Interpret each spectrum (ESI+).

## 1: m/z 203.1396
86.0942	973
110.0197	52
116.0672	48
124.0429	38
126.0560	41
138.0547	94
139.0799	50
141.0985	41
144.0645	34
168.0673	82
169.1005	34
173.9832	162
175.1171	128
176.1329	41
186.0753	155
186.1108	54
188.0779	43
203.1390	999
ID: Likely formula C9H18N2O3 ([M+H]+, ion C9H19N2O3+). Some main peaks are unassigned, so the spectrum may be mixed. It comes off at 0.8 min.

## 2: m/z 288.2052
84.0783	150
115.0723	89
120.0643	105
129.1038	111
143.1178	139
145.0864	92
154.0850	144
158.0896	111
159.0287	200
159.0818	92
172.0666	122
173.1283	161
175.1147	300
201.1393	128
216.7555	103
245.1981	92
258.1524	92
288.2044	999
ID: Precursor loses HNCO to 245.1981. By mass alone: 143.1178 C7H15N2O+. Formula: undetermined. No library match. It comes off at 0.8 min.

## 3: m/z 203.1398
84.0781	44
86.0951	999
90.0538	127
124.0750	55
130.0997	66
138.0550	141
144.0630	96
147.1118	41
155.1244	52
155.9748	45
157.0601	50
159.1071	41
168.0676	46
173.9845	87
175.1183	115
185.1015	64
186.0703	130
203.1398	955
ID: Likely formula C9H18N2O3 ([M+H]+, ion C9H19N2O3+). It comes off at 0.8 min.

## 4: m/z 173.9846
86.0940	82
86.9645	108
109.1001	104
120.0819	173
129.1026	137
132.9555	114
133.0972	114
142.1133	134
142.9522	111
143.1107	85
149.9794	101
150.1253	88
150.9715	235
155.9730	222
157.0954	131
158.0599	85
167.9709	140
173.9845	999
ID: Precursor loses H2O to 155.9730. Formula: undetermined. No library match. It comes off at 0.8 min.

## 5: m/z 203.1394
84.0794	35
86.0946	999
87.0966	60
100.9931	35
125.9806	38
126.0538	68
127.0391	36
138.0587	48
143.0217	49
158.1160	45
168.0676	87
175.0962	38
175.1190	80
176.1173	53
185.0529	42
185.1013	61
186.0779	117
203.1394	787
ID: Likely formula C9H18N2O3 ([M+H]+, ion C9H19N2O3+). Some main peaks are unassigned, so the spectrum may be mixed. It comes off at 0.8 min.

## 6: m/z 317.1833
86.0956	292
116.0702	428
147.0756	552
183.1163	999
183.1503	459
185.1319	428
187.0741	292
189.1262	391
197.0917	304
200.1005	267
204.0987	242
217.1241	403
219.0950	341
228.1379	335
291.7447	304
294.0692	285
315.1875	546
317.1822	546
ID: By mass alone: 147.0756 C5H11N2O3+, 116.0702 C5H10NO2+, 86.0956 C5H12N+. Often a marker: 86.0956 (leucine or isoleucine immonium); isomers are possible. Formula: undetermined. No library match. It comes off at 0.8 min.

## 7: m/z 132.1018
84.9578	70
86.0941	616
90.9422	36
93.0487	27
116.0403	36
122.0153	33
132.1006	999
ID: Ion formula C6H14NO2+; adduct and structure open. It comes off at 0.9 min.

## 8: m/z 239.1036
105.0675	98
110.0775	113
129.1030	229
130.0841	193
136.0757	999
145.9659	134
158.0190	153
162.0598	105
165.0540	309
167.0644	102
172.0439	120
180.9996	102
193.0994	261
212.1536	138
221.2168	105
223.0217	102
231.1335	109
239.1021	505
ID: [M+H]+ of C11H14N2O4; a weak lead is Gly-Tyr, NCC(=O)NC(Cc1ccc(O)cc1)C(=O)O or something close to it. It comes off at 0.9 min.

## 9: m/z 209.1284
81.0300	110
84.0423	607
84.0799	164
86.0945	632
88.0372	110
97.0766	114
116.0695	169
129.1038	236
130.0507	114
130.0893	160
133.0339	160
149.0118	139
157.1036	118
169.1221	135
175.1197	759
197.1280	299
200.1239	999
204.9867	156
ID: By mass alone: 116.0695 C5H10NO2+, 97.0766 C5H9N2+, 84.0799 C5H10N+. Often a marker: 84.0799 (lysine or pipecolate immonium); isomers are possible. Formula: undetermined. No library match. It comes off at 0.9 min.

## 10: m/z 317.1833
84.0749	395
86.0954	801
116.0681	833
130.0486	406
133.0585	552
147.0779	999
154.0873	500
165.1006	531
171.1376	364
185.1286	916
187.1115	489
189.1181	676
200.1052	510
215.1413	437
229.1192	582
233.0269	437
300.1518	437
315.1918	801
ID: Best ion formula, uncertain: C13H25N4O5+. This spectrum alone may not be enough to confirm it. It comes off at 0.9 min.

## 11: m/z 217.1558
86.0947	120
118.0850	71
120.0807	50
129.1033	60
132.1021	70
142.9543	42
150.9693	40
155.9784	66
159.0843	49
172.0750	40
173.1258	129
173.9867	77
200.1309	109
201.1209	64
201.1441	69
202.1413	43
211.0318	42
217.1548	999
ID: Ion formula C10H21N2O3+; adduct and structure open. This scan alone may not settle the call. It comes off at 0.9 min.

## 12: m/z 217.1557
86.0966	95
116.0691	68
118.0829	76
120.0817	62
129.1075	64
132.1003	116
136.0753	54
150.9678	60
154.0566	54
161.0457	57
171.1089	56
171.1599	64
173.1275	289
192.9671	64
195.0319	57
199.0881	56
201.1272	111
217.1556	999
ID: Ion formula C10H21N2O3+; adduct and structure open. This scan alone may not settle the call. It comes off at 0.9 min.

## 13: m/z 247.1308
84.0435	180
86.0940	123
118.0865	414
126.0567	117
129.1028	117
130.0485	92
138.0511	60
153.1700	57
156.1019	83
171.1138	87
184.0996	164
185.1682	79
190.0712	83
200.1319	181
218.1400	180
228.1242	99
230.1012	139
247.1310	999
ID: Precursor loses C5H7NO3 to 118.0865. By mass alone: 156.1019 C8H14NO2+, 129.1028 C6H13N2O+, 118.0865 C5H12NO2+, 84.0435 C4H6NO+. Often a marker: 84.0435 (glutamate or glutamine fragment); isomers are possible. Formula: undetermined. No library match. It comes off at 0.9 min.

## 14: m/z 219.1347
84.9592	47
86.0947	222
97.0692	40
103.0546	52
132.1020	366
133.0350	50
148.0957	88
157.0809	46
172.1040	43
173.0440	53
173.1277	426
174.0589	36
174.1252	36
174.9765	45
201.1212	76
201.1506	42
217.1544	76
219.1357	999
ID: Precursor loses CH2O2 to 173.1277. By mass alone: 148.0957 C6H14NO3+, 132.1020 C6H14NO2+. Formula: undetermined. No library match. It comes off at 1.0 min.

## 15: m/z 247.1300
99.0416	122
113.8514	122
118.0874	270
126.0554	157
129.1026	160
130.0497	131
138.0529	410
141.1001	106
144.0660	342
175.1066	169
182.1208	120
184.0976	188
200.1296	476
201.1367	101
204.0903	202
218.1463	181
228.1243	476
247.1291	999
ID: Best ion formula, uncertain: C10H19N2O5+. This scan alone may not settle the call. It comes off at 1.0 min.

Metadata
Species: Mus musculus
Acquired on: maXis
Preparation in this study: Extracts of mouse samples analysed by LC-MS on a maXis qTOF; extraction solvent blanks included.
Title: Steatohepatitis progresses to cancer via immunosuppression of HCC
